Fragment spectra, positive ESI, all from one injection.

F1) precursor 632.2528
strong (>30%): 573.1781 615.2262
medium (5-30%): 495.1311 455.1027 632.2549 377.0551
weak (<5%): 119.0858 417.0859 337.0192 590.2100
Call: Neutral losses: NH3 to 615.2262, C3H9N to 573.1781. Tentative formulas, best first: C28H42NO15+ (100% of fragment height); C41H34N3O4+ (96% of fragment height). Top candidate: [M+NH4]+ of C28H38O15. Under C28H42NO15+: main product ions: 615.2262 C28H39O15+, 573.1781 C25H33O15+, 495.1311 C19H27O15+, 455.1027 C16H23O15+, 377.0551 C10H17O15+. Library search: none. Elutes at 73 s.

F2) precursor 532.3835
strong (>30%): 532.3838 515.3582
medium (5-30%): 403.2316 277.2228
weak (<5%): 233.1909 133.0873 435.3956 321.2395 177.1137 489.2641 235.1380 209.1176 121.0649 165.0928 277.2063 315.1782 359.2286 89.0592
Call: [M+NH4]+ of C28H50O8; best candidate, uncertain: CC(C)(C)CC(C)(C)c1ccc(OCCOCCOCCOCCOCCOCCOCCO)cc1. Likely class: Benzene and substituted derivatives. Confidence 0.69. Elutes at 70 s.
Candidates for C28H50O8 [M+NH4]+, with the chance of each: CC(C)(C)CC(C)(C)c1ccc(OCCOCCOCCOCCOCCOCCOCCO)cc1 (69%); CCCCCC(C)(C)c1ccc(OCCOCCOCCOCCOCCOCCOCCO)cc1 (3%); not listed (28%)
Peak formulas, by exact mass: 532.3838 C28H54NO8+ precursor; 515.3582 C28H51O8+ (NH3 lost); 403.2316 C20H35O8+ (C8H19N lost); 315.1782 C16H27O6+; 233.1909 C16H25O+; 209.1176 C12H17O3+; 121.0649 C8H9O+

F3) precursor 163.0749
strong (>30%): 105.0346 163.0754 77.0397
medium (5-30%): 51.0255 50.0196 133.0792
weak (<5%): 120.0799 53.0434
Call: Ion formula probably C10H11O2+. This spectrum alone may not be enough to confirm it. Elutes at 58 s.

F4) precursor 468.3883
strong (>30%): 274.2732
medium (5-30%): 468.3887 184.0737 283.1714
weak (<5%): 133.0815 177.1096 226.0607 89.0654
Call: Ion formula probably C24H54NO7+. A better scan would help confirm this. Confidence 0.75. Elutes at 60 s.
Peak formulas, by exact mass: 468.3887 C24H54NO7+ precursor; 274.2732 C16H36NO2+ (C8H18O5 lost)

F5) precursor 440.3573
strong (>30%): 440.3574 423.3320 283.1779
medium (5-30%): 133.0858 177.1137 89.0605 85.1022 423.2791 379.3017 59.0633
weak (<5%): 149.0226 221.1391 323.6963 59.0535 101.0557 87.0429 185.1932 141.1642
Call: Ion C22H50NO7+, likely [M+NH4]+ of C22H46O7; structure open. Likely class: Organooxygen compounds. A better scan would help confirm this. Confidence 0.91. Elutes at 69 s.
Candidates for C22H46O7 [M+NH4]+, with the chance of each: CCCCCCCCCCOCCOCCOCCOCCOCCOCCO (43%); CC(C)CCCCCCCOCCOCCOCCOCCOCCOCCO (5%); CCC(C)CCCCCCOCCOCCOCCOCCOCCOCCO (in silico) (3%); not listed (49%)
Peak formulas, by exact mass: 440.3574 C22H50NO7+ precursor; 423.3320 C22H47O7+ (NH3 lost); 221.1391 C10H21O5+; 177.1137 C11H15NO+•; 133.0858 C6H13O3+; 89.0605 C4H9O2+

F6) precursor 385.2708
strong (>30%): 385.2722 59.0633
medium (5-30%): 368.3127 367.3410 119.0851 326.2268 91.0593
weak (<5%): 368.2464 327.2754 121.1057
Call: Ion formula probably C25H37O3+. May be an in-source fragment. Elutes at 74 s.

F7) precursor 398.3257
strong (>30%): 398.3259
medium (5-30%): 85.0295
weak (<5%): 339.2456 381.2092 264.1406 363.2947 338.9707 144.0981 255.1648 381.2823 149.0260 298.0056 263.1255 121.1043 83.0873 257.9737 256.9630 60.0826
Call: Composition C23H44NO4+; not identified further. Elutes at 66 s.

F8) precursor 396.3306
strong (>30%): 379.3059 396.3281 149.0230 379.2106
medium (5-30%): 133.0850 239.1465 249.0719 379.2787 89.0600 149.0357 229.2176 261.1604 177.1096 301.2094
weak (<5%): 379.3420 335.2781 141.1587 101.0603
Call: Neutral losses: NH3 to 379.3059. Small ions: 89.0600 C4H9O2+. No confident formula. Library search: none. Elutes at 74 s.

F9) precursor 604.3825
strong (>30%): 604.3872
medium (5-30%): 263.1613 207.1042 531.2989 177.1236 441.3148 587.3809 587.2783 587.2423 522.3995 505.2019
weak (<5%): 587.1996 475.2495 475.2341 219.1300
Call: Ion formula probably C34H54NO8+. Elutes at 70 s.

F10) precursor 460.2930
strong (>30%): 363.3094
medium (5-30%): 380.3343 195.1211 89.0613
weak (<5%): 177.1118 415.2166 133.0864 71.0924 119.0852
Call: [M+NH4]+ of C20H42O8S; a weak lead is CCCCCCCCCCCCOCCOCCOCCOCCOS(=O)(=O)O or something close to it. Likely class: Organic sulfuric acids and derivatives. Confidence 0.70. Elutes at 60 s.
Candidates for C20H42O8S [M+NH4]+, with the chance of each: CCCCCCCCCCCCOCCOCCOCCOCCOS(=O)(=O)O (70%); not listed (30%)
Peak formulas, by exact mass: 363.3094 C20H43O5+ (H3NO3S lost); 195.1211 C12H19S+; 177.1118 C8H17O4+

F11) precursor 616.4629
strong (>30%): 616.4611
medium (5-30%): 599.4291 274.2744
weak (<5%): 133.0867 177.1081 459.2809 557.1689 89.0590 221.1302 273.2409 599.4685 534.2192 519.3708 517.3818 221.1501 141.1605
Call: Composition C30H66NO11+; not identified further. Likely class: Organooxygen compounds. A better scan would help confirm this. Confidence 0.95. Elutes at 63 s.
Peak formulas, by exact mass: 616.4611 C30H66NO11+ precursor; 459.2809 C20H43O11+ (C10H23N lost); 274.2744 C16H36NO2+; 273.2409 C16H33O3+; 133.0867 C6H13O3+; 89.0590 C4H9O2+

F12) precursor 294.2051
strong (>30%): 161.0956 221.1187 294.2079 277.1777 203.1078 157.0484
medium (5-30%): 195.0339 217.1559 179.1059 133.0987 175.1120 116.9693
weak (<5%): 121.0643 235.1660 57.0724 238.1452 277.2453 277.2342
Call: Composition C17H28NO3+; not identified further. A better scan would help confirm this. Elutes at 61 s.

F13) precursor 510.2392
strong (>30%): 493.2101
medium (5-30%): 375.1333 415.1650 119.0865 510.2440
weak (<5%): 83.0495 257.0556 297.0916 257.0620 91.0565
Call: Small ions: 119.0865 C9H11+. Tentative formulas, best first: C31H32N3O4+ (92% of fragment height). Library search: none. Elutes at 72 s.

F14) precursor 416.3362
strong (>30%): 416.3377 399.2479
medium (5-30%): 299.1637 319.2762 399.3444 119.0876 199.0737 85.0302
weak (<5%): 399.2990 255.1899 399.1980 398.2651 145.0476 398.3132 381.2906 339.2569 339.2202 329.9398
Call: Ion formula probably C23H46NO5+. Elutes at 67 s.

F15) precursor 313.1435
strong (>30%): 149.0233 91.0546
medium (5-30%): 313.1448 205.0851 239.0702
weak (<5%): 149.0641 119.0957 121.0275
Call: [M+H]+ of C19H20O4; probably Benzyl butyl phthalate, CCCCOC(=O)c1ccccc1C(=O)OCc1ccccc1 or a near isomer. Likely class: Benzene and substituted derivatives. Confidence 0.81. Elutes at 64 s.
Candidates for C19H20O4 [M+H]+, with the chance of each: Benzyl butyl phthalate, CCCCOC(=O)c1ccccc1C(=O)OCc1ccccc1 (45%); not listed (55%)
Peak formulas, by exact mass: 313.1448 C19H21O4+ precursor; 239.0702 C15H11O3+ (C4H10O lost); 205.0851 C12H13O3+ (C7H8O lost); 149.0233 C8H5O3+ (C11H16O lost); 91.0546 C7H7+

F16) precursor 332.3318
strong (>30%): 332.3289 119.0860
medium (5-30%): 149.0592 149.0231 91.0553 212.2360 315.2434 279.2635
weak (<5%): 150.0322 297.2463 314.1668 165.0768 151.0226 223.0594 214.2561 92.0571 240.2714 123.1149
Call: Composition C23H42N+; not identified further. A better scan would help confirm this. Elutes at 69 s.

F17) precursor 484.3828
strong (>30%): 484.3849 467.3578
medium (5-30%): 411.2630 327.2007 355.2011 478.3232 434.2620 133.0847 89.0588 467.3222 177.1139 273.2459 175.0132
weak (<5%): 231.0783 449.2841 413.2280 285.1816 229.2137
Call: Composition C24H54NO8+; not identified further. A better scan would help confirm this. Elutes at 67 s.

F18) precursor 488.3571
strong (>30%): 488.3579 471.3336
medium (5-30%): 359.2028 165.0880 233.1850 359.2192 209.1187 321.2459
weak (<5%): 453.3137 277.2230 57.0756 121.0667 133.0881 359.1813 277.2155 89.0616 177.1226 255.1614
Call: Likely CC(C)(C)CC(C)(C)c1ccc(OCCOCCOCCOCCOCCOCCO)cc1 (C26H46O7, [M+NH4]+). Likely class: Benzene and substituted derivatives. A better scan would help confirm this. Confidence 0.72. Elutes at 72 s.
Candidates for C26H46O7 [M+NH4]+, with the chance of each: CC(C)(C)CC(C)(C)c1ccc(OCCOCCOCCOCCOCCOCCO)cc1 (72%); not listed (28%)
Peak formulas, by exact mass: 488.3579 C26H50NO7+ precursor; 471.3336 C26H47O7+ (NH3 lost); 209.1187 C15H15N+•

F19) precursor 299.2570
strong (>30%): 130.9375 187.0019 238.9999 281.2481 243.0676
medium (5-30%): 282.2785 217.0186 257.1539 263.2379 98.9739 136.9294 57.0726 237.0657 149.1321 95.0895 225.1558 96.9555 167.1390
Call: Neutral losses: H2O to 281.2481. No confident formula. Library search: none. Elutes at 61 s.

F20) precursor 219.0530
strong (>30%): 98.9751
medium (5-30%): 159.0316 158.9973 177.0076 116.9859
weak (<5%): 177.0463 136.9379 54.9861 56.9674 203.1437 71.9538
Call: Likely metal adduct ion. Confidence 0.60. Elutes at 58 s.

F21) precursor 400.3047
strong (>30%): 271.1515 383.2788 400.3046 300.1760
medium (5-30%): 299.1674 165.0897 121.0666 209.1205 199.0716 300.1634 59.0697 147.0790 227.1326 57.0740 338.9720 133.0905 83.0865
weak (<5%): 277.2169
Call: Composition C22H42NO5+; not identified further. A better scan would help confirm this. Elutes at 74 s.

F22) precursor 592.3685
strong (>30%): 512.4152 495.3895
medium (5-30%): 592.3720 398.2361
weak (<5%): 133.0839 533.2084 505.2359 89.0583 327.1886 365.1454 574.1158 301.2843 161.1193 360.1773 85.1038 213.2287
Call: Ion formula probably C26H58NO11S+. Elutes at 62 s.

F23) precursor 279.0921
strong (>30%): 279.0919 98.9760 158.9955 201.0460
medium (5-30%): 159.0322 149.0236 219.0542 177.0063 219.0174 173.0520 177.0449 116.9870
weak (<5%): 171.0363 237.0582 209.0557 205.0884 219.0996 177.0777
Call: Composition C18H16OP+; not identified further. Much of the strong signal is not assigned to this ion. Elutes at 58 s.

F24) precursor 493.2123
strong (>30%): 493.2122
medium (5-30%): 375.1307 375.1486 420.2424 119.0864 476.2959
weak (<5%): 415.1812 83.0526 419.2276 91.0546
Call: Small ions: 119.0864 C9H11+, 91.0546 C7H7+. No confident formula. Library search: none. Elutes at 75 s.

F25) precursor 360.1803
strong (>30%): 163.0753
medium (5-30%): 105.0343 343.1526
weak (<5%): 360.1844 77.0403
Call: [M+NH4]+ of C20H22O5; a weak lead is Di(propylene glycol) dibenzoate, CC(COCC(C)OC(=O)c1ccccc1)OC(=O)c1ccccc1 or something close to it. Confidence 0.58. Elutes at 59 s.
Candidates for C20H22O5 [M+NH4]+, with the chance of each: Di(propylene glycol) dibenzoate, CC(COCC(C)OC(=O)c1ccccc1)OC(=O)c1ccccc1 (40%); 3-(3-benzoyloxypropoxy)propyl benzoate, O=C(OCCCOCCCOC(=O)c1ccccc1)c1ccccc1 (8%); 2-(2-benzoyloxypropoxy)propyl benzoate, CC(COC(=O)c1ccccc1)OCC(C)OC(=O)c1ccccc1 (4%); 2-(1-benzoyloxypropan-2-yloxy)propyl benzoate, CC(COC(=O)c1ccccc1)OC(C)COC(=O)c1ccccc1 (3%); not listed (45%)
Peak formulas, by exact mass: 360.1844 C20H26NO5+ precursor; 343.1526 C20H23O5+ (NH3 lost); 163.0753 C10H11O2+ (C10H15NO3 lost); 105.0343 C7H5O+

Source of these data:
Organism or sample type: Mus musculus
Sample metadata: genotype: db/m control; health: control; method: positive ion mode; material: Retina
Dataset: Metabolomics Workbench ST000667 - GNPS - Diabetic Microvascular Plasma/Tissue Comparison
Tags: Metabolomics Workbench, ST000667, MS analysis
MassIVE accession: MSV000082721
